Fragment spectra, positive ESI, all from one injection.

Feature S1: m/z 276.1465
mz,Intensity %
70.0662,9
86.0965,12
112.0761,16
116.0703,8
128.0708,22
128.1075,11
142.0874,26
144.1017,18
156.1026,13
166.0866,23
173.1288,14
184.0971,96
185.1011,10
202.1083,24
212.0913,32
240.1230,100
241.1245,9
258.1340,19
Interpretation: Low-mass fragments fit 173.1288 C8H17N2O2+, 156.1026 C8H14NO2+, 128.1075 C7H14NO+, 128.0708 C6H10NO2+, 116.0703 C5H10NO2+, 112.0761 C6H10NO+, 86.0965 C5H12N+. Retention time: 0.5 min.

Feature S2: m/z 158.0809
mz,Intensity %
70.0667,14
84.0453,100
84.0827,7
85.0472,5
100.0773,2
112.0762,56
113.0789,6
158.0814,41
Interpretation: Neutral losses: CH2O2 to 112.0762. Low-mass fragments fit 112.0762 C6H10NO+. Retention time: 0.6 min.

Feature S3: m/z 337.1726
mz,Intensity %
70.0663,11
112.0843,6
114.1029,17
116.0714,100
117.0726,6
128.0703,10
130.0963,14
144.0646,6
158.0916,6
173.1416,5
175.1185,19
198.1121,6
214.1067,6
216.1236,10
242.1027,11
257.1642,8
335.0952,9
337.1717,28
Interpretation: C12H25N4O7+; most likely C12H24N4O7 as [M+H]+. No structure assigned. This scan alone may not settle the call. Retention time: 0.3 min.
Peaks: 337.1717 precursor; 242.1027 C11H16NO5+ loss of CH9N3O2; 216.1236 C10H18NO4+; 198.1121 C10H16NO3+; 175.1185 C6H15N4O2+; 158.0916 C6H12N3O2+; 128.0703 C6H10NO2+; 116.0714 C5H10NO2+; 114.1029 C5H12N3+
Candidates for C12H24N4O7 [M+H]+, with the chance of each: N2-Fructopyranosylarginine, N=C(N)NCCCC(NCC1(O)OCC(O)C(O)C1O)C(=O)O (14%); NC(N)=NCCCC(NC(C=O)C(O)C(O)C(O)CO)C(=O)O (in silico) (6%); NC(N)=NCCCC(NC1C(O)OC(CO)C(O)C1O)C(=O)O (5%); NC(N)=NCCCC(NCC(=O)C(O)C(O)C(O)CO)C(=O)O (5%); not listed (70%)

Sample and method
Source given for the study: food metagenome
Instrument: maXis
Extract: ethanol extraction
Beverage category: zinfindel, white
Method: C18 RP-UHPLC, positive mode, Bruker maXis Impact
Material: Old vine zinfandel
Study: GFOP beverage
Keywords: food, beverage
